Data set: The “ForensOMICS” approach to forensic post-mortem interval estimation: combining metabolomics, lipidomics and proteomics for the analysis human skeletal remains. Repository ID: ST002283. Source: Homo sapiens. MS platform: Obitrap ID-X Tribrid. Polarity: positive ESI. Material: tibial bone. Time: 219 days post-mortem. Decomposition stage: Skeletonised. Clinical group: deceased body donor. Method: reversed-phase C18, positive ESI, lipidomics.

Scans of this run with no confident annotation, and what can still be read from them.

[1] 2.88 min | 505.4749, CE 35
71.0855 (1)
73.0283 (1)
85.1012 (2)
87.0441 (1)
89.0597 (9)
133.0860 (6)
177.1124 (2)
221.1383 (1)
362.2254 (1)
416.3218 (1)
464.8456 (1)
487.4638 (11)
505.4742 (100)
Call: Precursor loses H2O to 487.4638. Low-mass fragments fit 89.0597 C4H9O2+, 87.0441 C4H7O2+, 85.1012 C6H13+, 73.0283 C3H5O2+, 71.0855 C5H11+. Commonly read as 89.0597 (polyethylene glycol unit), though other structures fit. The spectrum may be mixed.

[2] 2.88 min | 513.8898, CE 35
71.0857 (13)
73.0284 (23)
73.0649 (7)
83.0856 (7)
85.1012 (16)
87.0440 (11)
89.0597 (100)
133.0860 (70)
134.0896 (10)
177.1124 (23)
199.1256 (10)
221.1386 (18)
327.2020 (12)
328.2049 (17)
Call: Low-mass fragments fit 89.0597 C4H9O2+, 87.0440 C4H7O2+, 85.1012 C6H13+, 83.0856 C6H11+, 73.0649 C4H9O+, 73.0284 C3H5O2+, 71.0857 C5H11+. Commonly read as 89.0597 (polyethylene glycol unit), though other structures fit. The spectrum may be mixed.

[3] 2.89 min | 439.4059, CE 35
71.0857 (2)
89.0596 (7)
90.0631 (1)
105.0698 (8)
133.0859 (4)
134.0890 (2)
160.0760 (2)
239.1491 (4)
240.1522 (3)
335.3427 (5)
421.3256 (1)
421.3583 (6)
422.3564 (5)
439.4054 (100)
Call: Low-mass fragments fit 105.0698 C8H9+, 89.0596 C4H9O2+, 71.0857 C5H11+. Commonly read as 89.0596 (polyethylene glycol unit), though other structures fit. The spectrum may be mixed.

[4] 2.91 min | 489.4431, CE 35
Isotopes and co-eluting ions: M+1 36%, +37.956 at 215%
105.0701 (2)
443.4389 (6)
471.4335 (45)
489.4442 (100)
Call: Ion formula probably C31H57N2O2+. This scan alone may not settle the call.

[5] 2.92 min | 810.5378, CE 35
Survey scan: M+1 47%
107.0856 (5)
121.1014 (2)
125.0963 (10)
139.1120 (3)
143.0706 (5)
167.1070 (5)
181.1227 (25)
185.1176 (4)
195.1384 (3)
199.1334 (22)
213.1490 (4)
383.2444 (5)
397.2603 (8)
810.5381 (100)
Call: [M+NH4]+ of C44H72O12; a weak lead is CCC1CC2CCC(O2)C(C)C(=O)OC(C(C)C)CC2CCC(O2)C(C)C(=O)OC(CC)CC2CCC(O2)C(C)C(=O)OC(C)CC2CCC(O2)C(C)C(=O)O1 or something close to it. Estimated probability 0.52.
Peak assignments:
- m/z 107.0856 C8H11+
- m/z 121.1014 C9H13+
- m/z 125.0963 C8H13O+
- m/z 139.1120 C9H15O+
- m/z 143.0706 C7H11O3+
- m/z 167.1070 C10H15O2+
- m/z 181.1227 C11H17O2+
- m/z 185.1176 C10H17O3+
- m/z 195.1384 C12H19O2+
- m/z 199.1334 C11H19O3+
- m/z 213.1490 C12H21O3+
- m/z 383.2444 C21H35O6+
- m/z 397.2603 C22H37O6+
- m/z 810.5381 C44H76NO12+ (precursor)
Possible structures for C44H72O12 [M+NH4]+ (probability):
- Tetranactin, CCC1CC2CCC(O2)C(C)C(=O)OC(CC)CC2CCC(O2)C(C)C(=O)OC(CC)CC2CCC(O2)C(C)C(=O)OC(CC)CC2CCC(O2)C(C)C(=O)O1 30%
- CCC1CC2CCC(O2)C(C)C(=O)OC(C(C)C)CC2CCC(O2)C(C)C(=O)OC(CC)CC2CCC(O2)C(C)C(=O)OC(C)CC2CCC(O2)C(C)C(=O)O1 15%
- CCC1CC2CCC(O2)C(C)C(=O)OC(C)CC2CCC(O2)C(C)C(=O)OC(C(C)C)CC2CCC(O2)C(C)C(=O)OC(CC)CC2CCC(O2)C(C)C(=O)O1 10%
- other 45%

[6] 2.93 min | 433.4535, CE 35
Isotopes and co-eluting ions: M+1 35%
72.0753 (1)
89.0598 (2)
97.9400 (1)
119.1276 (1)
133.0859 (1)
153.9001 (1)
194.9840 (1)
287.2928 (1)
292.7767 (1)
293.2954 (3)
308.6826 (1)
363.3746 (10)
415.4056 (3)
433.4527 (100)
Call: The ion is C29H57N2+. This scan alone may not settle the call.

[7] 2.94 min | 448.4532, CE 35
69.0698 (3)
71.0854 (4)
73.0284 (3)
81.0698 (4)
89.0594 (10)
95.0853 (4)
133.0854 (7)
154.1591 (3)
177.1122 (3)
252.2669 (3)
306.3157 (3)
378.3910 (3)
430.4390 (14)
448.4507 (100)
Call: Low-mass fragments fit 154.1591 C10H20N+, 95.0853 C7H11+, 89.0594 C4H9O2+, 81.0698 C6H9+, 73.0284 C3H5O2+, 71.0854 C5H11+, 69.0698 C5H9+. Commonly read as 89.0594 (polyethylene glycol unit), though other structures fit. The spectrum may be mixed.

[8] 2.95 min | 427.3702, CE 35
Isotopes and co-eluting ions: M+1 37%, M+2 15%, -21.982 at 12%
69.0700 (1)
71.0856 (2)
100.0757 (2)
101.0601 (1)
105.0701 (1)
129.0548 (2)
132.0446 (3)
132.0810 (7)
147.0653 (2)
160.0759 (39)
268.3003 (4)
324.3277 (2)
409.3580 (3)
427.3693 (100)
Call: [M+H]+ of C28H46N2O; a weak lead is CCCCCCCCC=CCCCCCCCCNCCc1c[nH]c2ccc(O)cc12 or something close to it. Estimated probability 0.54.
Peak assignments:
- m/z 71.0856 C5H11+
- m/z 100.0757 C5H10NO+
- m/z 132.0446 C8H6NO+
- m/z 132.0810 C9H10N+
- m/z 160.0759 C10H10NO+
- m/z 268.3003 C18H38N+
- m/z 409.3580 C28H45N2+ (H2O lost)
- m/z 427.3693 C28H47N2O+ (precursor)
Possible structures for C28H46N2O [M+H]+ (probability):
- CCCCCCCCC=CCCCCCCCCNCCc1c[nH]c2ccc(O)cc12 54%
- other 46%

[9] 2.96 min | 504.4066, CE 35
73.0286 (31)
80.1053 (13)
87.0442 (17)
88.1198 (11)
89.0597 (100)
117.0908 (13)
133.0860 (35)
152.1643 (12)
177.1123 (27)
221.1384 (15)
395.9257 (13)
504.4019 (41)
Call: Low-mass fragments fit 117.0908 C6H13O2+, 89.0597 C4H9O2+, 87.0442 C4H7O2+, 73.0286 C3H5O2+. Commonly read as 89.0597 (polyethylene glycol unit), though other structures fit. The spectrum may be mixed.

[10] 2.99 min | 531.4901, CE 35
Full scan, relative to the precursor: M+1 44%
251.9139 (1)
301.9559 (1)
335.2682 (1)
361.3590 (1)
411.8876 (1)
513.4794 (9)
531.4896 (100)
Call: Ion formula probably C34H63N2O2+. This scan alone may not settle the call. Estimated probability 0.69.
Peak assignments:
- m/z 361.3590 C24H45N2+
- m/z 513.4794 C34H61N2O+ (H2O lost)
- m/z 531.4896 C34H63N2O2+ (precursor)

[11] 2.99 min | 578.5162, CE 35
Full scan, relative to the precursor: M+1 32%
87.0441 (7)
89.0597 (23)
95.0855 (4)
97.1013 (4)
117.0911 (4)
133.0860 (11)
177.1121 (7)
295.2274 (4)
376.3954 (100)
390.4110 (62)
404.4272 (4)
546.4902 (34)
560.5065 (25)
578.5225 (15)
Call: Ion formula probably C36H68NO4+. Estimated probability 0.82.
Peak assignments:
- m/z 87.0441 C4H7O2+
- m/z 95.0855 C7H11+
- m/z 117.0911 C6H13O2+
- m/z 295.2274 C18H31O3+
- m/z 376.3954 C26H50N+
- m/z 390.4110 C27H52N+
- m/z 546.4902 C35H64NO3+ (CH4O lost)

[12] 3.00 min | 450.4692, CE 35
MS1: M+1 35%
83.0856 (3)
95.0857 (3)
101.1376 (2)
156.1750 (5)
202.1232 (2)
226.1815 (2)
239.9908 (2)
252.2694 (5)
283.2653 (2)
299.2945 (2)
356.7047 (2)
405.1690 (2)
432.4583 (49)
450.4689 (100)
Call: Ion formula probably C30H60NO+. This scan alone may not settle the call. Estimated probability 0.75.
Peak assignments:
- m/z 83.0856 C6H11+
- m/z 95.0857 C7H11+
- m/z 156.1750 C10H22N+
- m/z 252.2694 C17H34N+
- m/z 432.4583 C30H58N+ (H2O lost)
- m/z 450.4689 C30H60NO+ (precursor)
Possible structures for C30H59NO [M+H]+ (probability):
- 1-[(9Z,12Z)-octadeca-9,12-dienoxy]dodecan-2-amine, CCCCCC=CCC=CCCCCCCCCOCC(N)CCCCCCCCCC 10%
- 2-(decylamino)-3-tetradecylidenecyclohexan-1-ol, CCCCCCCCCCCCCC=C1CCCC(O)C1NCCCCCCCCCC 5%
- other 85%

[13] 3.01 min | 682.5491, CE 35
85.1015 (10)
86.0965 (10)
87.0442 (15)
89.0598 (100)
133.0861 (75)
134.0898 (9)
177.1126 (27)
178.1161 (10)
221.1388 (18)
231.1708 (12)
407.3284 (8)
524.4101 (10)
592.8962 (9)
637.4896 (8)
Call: Low-mass fragments fit 89.0598 C4H9O2+, 87.0442 C4H7O2+, 86.0965 C5H12N+, 85.1015 C6H13+. Commonly read as 89.0598 (polyethylene glycol unit), though other structures fit. The spectrum may be mixed.

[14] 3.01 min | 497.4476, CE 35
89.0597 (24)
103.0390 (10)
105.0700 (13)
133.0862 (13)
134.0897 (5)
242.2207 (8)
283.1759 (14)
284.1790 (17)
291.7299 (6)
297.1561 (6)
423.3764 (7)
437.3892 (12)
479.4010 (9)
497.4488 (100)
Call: Low-mass fragments fit 105.0700 C8H9+, 103.0390 C4H7O3+, 89.0597 C4H9O2+. Commonly read as 89.0597 (polyethylene glycol unit), though other structures fit. The spectrum may be mixed.

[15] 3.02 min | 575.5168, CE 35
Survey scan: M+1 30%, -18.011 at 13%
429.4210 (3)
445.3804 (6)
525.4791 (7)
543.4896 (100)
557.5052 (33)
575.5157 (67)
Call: Precursor loses H2O to 557.5052, CH4O to 543.4896. Formula candidates: C36H67N2O3+ (96% of fragment height). If right, neutral C36H66N2O3, [M+H]+. If C36H67N2O3+: fragments: 557.5052 C36H65N2O2+, 543.4896 C35H63N2O2+, 525.4791 C35H61N2O+, 445.3804 C28H49N2O2+.

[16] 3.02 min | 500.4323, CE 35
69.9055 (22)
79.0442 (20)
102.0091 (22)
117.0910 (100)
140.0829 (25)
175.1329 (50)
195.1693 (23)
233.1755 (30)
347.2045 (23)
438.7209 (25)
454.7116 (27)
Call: Ion formula probably C29H58NO5+. This scan alone may not settle the call. Estimated probability 0.74. The spectrum may be mixed.
Peak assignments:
- m/z 117.0910 C6H13O2+
- m/z 175.1329 C9H19O3+
- m/z 233.1755 C12H25O4+

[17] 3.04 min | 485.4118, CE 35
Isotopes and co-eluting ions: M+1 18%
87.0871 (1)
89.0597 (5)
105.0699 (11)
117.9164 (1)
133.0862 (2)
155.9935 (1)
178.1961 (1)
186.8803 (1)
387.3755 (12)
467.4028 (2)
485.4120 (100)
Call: Low-mass fragments fit 105.0699 C8H9+, 89.0597 C4H9O2+. Commonly read as 89.0597 (polyethylene glycol unit), though other structures fit.

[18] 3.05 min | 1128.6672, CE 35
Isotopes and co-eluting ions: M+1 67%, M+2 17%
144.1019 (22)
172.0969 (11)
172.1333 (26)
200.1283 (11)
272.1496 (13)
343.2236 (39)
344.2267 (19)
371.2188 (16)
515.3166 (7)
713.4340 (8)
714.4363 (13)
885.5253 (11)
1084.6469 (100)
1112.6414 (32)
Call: Ion C54H94N7O18+, likely [M+NH4]+ of C54H90N6O18; structure open. Estimated probability 1.00.
Peak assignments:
- m/z 144.1019 C7H14NO2+
- m/z 172.0969 C8H14NO3+
- m/z 172.1333 C9H18NO2+
- m/z 200.1283 C10H18NO3+
- m/z 272.1496 C13H22NO5+
Possible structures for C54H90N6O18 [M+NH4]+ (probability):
- valinomycin, CC1OC(=O)C(C(C)C)N=C(O)C(C(C)C)OC(=O)C(C(C)C)N=C(O)C(C)OC(=O)C(C(C)C)N=C(O)C(C(C)C)OC(=O)C(C(C)C)N=C(O)C(C)OC(=O)C(C(C)C)N=C(O)C(C(C)C)OC(=O)C(C(C)C)N=C1O 23%
- CC1OC(=O)C(C(C)C)NC(=O)C(C(C)C)NC(=O)C(C(C)C)OC(=O)C(C)OC(=O)C(C(C)C)NC(=O)C(C(C)C)OC(=O)C(C(C)C)NC(=O)C(C)OC(=O)C(C(C)C)NC(=O)C(C(C)C)OC(=O)C(C(C)C)NC1=O 8%
- CC1NC(=O)C(C(C)C)OC(=O)C(C(C)C)NC(=O)C(C(C)C)OC(=O)C(C)NC(=O)C(C(C)C)OC(=O)C(C(C)C)NC(=O)C(C(C)C)OC(=O)C(C)NC(=O)C(C(C)C)OC(=O)C(C(C)C)NC(=O)C(C(C)C)OC1=O (in silico) 4%
- other 65%

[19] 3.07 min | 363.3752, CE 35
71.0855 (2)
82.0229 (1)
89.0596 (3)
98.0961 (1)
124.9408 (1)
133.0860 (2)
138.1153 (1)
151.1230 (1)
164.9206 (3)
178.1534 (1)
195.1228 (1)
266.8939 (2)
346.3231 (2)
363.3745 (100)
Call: Low-mass fragments fit 151.1230 C9H15N2+, 98.0961 C6H12N+, 89.0596 C4H9O2+, 71.0855 C5H11+. Commonly read as 89.0596 (polyethylene glycol unit), though other structures fit.

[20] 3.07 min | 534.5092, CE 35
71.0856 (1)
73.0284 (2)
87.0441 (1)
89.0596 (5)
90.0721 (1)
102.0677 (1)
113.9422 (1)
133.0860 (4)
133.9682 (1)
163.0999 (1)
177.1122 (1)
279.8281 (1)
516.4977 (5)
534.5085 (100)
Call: Precursor loses H2O to 516.4977. Low-mass fragments fit 89.0596 C4H9O2+, 87.0441 C4H7O2+, 73.0284 C3H5O2+, 71.0856 C5H11+. Commonly read as 89.0596 (polyethylene glycol unit), though other structures fit. The spectrum may be mixed.

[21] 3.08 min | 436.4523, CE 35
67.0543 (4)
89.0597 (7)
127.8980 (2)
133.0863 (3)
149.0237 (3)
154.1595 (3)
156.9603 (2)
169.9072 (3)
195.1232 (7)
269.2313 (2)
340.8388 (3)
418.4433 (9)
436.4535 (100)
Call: Low-mass fragments fit 154.1595 C10H20N+, 89.0597 C4H9O2+, 67.0543 C5H7+. Commonly read as 89.0597 (polyethylene glycol unit), though other structures fit. The spectrum may be mixed.

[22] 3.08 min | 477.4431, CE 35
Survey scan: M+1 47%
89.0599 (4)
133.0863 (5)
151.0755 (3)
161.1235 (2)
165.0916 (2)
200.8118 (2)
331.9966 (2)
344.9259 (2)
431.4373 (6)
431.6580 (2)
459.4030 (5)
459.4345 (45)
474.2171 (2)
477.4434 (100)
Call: Precursor loses CH2O2 to 431.4373. Low-mass fragments fit 89.0599 C4H9O2+.

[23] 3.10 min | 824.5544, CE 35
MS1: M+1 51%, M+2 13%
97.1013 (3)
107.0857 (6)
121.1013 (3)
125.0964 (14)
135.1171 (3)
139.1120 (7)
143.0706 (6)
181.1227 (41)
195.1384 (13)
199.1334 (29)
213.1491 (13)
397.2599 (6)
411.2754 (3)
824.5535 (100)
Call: [M+NH4]+ of C45H74O12; a weak lead is CCC1CC2CCC(O2)C(C)C(=O)OC(C)CC2CCC(O2)C(C)C(=O)OC(C(C)C)CC2CCC(O2)C(C)C(=O)OC(C(C)C)CC2CCC(O2)C(C)C(=O)O1 or something close to it. Estimated probability 0.52.
Peak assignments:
- m/z 97.1013 C7H13+
- m/z 107.0857 C8H11+
- m/z 121.1013 C9H13+
- m/z 125.0964 C8H13O+
- m/z 135.1171 C10H15+
- m/z 139.1120 C9H15O+
- m/z 143.0706 C7H11O3+
- m/z 181.1227 C11H17O2+
- m/z 195.1384 C12H19O2+
- m/z 199.1334 C11H19O3+
- m/z 213.1491 C12H21O3+
- m/z 397.2599 C22H37O6+
- m/z 411.2754 C23H39O6+
- m/z 824.5535 C45H78NO12+ (precursor)
Possible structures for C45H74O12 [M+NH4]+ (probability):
- CCC1CC2CCC(O2)C(C)C(=O)OC(C)CC2CCC(O2)C(C)C(=O)OC(C(C)C)CC2CCC(O2)C(C)C(=O)OC(C(C)C)CC2CCC(O2)C(C)C(=O)O1 21%
- CCC1CC2CCC(O2)C(C)C(=O)OC(C(C)C)CC2CCC(O2)C(C)C(=O)OC(C(C)C)CC2CCC(O2)C(C)C(=O)OC(C)CC2CCC(O2)C(C)C(=O)O1 16%
- CCC1CC2CCC(O2)C(C)C(=O)OC(CC)CC2CCC(O2)C(C)C(=O)OC(C(C)C)CC2CCC(O2)C(C)C(=O)OC(CC)CC2CCC(O2)C(C)C(=O)O1 (in silico) 6%
- other 57%

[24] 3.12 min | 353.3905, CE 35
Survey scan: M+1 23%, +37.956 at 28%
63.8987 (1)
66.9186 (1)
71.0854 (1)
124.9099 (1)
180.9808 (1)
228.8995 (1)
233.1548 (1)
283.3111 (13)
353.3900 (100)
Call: Ion formula probably C23H49N2+. This scan alone may not settle the call. Estimated probability 0.85.
Peak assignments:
- m/z 71.0854 C5H11+
- m/z 283.3111 C18H39N2+ (C5H10 lost)
- m/z 353.3900 C23H49N2+ (precursor)
Possible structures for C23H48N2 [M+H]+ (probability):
- 1-(11,11-dimethyldodecyl)-4-(2,2-dimethylpropyl)piperazine, CC(C)(C)CCCCCCCCCCN1CCN(CC(C)(C)C)CC1 10%
- other 90%

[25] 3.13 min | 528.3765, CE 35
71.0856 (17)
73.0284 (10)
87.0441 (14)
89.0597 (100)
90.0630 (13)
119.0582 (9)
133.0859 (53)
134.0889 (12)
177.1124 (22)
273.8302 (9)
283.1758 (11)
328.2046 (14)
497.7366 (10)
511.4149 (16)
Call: Low-mass fragments fit 89.0597 C4H9O2+, 87.0441 C4H7O2+, 73.0284 C3H5O2+, 71.0856 C5H11+. Commonly read as 89.0597 (polyethylene glycol unit), though other structures fit. Formula candidates: C25H54NO10+ (57% of fragment height).

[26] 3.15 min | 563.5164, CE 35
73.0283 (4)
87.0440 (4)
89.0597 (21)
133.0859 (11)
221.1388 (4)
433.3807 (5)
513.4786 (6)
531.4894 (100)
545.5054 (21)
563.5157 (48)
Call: Precursor loses CH4O to 531.4894. Low-mass fragments fit 89.0597 C4H9O2+. Commonly read as 89.0597 (polyethylene glycol unit), though other structures fit. The spectrum may be mixed.

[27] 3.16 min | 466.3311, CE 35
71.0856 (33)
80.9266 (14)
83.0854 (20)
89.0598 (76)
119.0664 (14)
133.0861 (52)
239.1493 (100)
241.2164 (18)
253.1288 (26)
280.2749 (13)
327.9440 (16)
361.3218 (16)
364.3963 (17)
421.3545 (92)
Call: Ion formula probably C23H49NO6P+. This scan alone may not settle the call.

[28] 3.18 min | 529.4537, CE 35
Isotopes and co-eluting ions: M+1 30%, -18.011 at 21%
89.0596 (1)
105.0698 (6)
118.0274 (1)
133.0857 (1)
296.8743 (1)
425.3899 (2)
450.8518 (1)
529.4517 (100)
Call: Low-mass fragments fit 105.0698 C8H9+, 89.0596 C4H9O2+. Commonly read as 89.0596 (polyethylene glycol unit), though other structures fit.

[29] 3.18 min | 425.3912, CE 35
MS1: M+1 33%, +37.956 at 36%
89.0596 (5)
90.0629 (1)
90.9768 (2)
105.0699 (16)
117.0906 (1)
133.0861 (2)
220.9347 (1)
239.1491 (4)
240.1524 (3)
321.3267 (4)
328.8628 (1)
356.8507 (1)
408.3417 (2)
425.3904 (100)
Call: Low-mass fragments fit 105.0699 C8H9+, 89.0596 C4H9O2+. Commonly read as 89.0596 (polyethylene glycol unit), though other structures fit.
